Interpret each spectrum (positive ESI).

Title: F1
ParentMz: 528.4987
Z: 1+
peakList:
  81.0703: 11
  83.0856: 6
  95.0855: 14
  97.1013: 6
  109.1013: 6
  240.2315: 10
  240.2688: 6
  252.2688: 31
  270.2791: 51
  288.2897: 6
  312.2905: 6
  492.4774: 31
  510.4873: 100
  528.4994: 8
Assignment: A weak lead: Cer 32:0;O3, C32H65NO4, [M+H]+. Observed at 9.8 min.
Peaks: m/z 81.0703 C6H9+; m/z 83.0856 C6H11+; m/z 95.0855 C7H11+; m/z 97.1013 C7H13+; m/z 109.1013 C8H13+; m/z 240.2315 C15H30NO+; m/z 240.2688 C16H34N+; m/z 252.2688 C17H34N+; m/z 270.2791 C17H36NO+; m/z 288.2897 C17H38NO2+; m/z 312.2905 C19H38NO2+; m/z 492.4774 C32H62NO2+ (loss of 2 H2O); m/z 510.4873 C32H64NO3+ (loss of H2O); m/z 528.4994 precursor

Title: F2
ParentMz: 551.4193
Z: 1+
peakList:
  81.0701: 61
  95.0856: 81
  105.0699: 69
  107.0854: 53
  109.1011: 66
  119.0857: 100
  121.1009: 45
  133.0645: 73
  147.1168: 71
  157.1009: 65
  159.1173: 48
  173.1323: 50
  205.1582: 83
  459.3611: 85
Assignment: Candidate ion formulas, none certain: C35H55N2O3+ 0.10. Low-mass fragments fit 173.1323 C13H17+, 159.1173 C12H15+, 157.1009 C12H13+, 147.1168 C11H15+, 121.1009 C9H13+, 119.0857 C9H11+, 109.1011 C8H13+, 107.0854 C8H11+, 105.0699 C8H9+, 95.0856 C7H11+, 81.0701 C6H9+. Observed at 9.8 min.

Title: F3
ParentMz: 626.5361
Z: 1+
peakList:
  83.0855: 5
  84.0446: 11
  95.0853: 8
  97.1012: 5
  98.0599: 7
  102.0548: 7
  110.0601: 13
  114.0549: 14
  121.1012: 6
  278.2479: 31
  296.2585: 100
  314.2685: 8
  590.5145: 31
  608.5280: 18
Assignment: A weak lead: Cer 37:2;O5, C37H71NO6, [M+H]+. Observed at 9.9 min.
Peaks: m/z 83.0855 C6H11+; m/z 84.0446 C4H6NO+; m/z 95.0853 C7H11+; m/z 97.1012 C7H13+; m/z 98.0599 C5H8NO+; m/z 102.0548 C4H8NO2+; m/z 110.0601 C6H8NO+; m/z 114.0549 C5H8NO2+; m/z 121.1012 C9H13+; m/z 278.2479 C18H32NO+; m/z 296.2585 C18H34NO2+; m/z 314.2685 C18H36NO3+; m/z 590.5145 C37H68NO4+ (loss of 2 H2O); m/z 608.5280 C37H70NO5+ (loss of H2O)

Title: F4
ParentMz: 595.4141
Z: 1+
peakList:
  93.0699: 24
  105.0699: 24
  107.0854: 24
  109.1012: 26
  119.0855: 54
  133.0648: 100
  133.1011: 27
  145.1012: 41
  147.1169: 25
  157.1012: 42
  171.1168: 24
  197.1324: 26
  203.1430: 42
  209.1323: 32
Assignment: Ion formula probably C41H55O3+. Observed at 9.9 min.
Peaks: m/z 93.0699 C7H9+; m/z 105.0699 C8H9+; m/z 107.0854 C8H11+; m/z 109.1012 C8H13+; m/z 119.0855 C9H11+; m/z 133.0648 C9H9O+; m/z 133.1011 C10H13+; m/z 145.1012 C11H13+; m/z 147.1169 C11H15+; m/z 157.1012 C12H13+; m/z 171.1168 C13H15+; m/z 197.1324 C15H17+; m/z 203.1430 C14H19O+; m/z 209.1323 C16H17+

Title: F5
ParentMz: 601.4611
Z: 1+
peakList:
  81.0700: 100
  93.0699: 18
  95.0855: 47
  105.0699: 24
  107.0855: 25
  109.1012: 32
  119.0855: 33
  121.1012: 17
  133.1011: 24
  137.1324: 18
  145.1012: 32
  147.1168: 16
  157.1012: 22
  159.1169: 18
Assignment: Candidate ion formulas, none certain: C41H61O3+ 0.65. Top candidate: [M+H]+ of C41H60O3. Assuming C41H61O3+: fragment formulas: 159.1169 C12H15+, 157.1012 C12H13+, 147.1168 C11H15+, 145.1012 C11H13+, 137.1324 C10H17+, 133.1011 C10H13+, 121.1012 C9H13+, 119.0855 C9H11+, 109.1012 C8H13+, 107.0855 C8H11+, 105.0699 C8H9+, 95.0855 C7H11+, 93.0699 C7H9+, 81.0700 C6H9+. Observed at 10.0 min.

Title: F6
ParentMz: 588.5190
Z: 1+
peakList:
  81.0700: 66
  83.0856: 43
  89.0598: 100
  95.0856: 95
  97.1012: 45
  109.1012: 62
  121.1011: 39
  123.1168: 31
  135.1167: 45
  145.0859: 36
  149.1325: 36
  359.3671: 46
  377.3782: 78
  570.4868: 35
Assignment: Ion C34H70NO6+, likely [M+NH4]+ of C34H66O6; structure open. Likely class: Glycerolipids. Observed at 10.1 min.
Peaks: m/z 81.0700 C6H9+; m/z 83.0856 C6H11+; m/z 95.0856 C7H11+; m/z 97.1012 C7H13+; m/z 109.1012 C8H13+; m/z 121.1011 C9H13+; m/z 123.1168 C9H15+; m/z 135.1167 C10H15+; m/z 145.0859 C7H13O3+; m/z 149.1325 C11H17+

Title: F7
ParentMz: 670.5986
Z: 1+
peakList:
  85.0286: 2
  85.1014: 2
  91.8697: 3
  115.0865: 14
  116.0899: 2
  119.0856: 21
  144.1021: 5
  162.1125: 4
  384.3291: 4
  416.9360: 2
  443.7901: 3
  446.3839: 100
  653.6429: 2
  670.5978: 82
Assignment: Ion formula probably C40H80NO6+. Observed at 10.2 min.
Peaks: m/z 119.0856 C9H11+; m/z 144.1021 C7H14NO2+; m/z 446.3839 C25H52NO5+; m/z 670.5978 precursor

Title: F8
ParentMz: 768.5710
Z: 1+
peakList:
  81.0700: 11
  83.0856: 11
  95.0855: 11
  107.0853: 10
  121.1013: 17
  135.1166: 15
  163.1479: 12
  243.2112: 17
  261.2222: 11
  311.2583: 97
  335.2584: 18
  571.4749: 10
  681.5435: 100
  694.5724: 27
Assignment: Mass differences fit C2H2O3 to 694.5724. Low-mass fragments fit 163.1479 C12H19+, 135.1166 C10H15+, 121.1013 C9H13+, 107.0853 C8H11+, 95.0855 C7H11+, 83.0856 C6H11+, 81.0700 C6H9+. Observed at 10.3 min.

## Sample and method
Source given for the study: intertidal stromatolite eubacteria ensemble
Mass spectrometer: Q Exactive
Preparation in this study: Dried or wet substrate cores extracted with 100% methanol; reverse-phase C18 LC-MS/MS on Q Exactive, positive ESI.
Run details: core depth: top; setting: Middle of pool; extract: methanol (100%); method: C18 reverse phase, positive ESI, Q Exactive; time: day 2; material: stromatolite substrate core
Data set: South African (Nov 2018) and San Diego (Jan 2019) stromatolites tissue/substrate only ESI+
MassIVE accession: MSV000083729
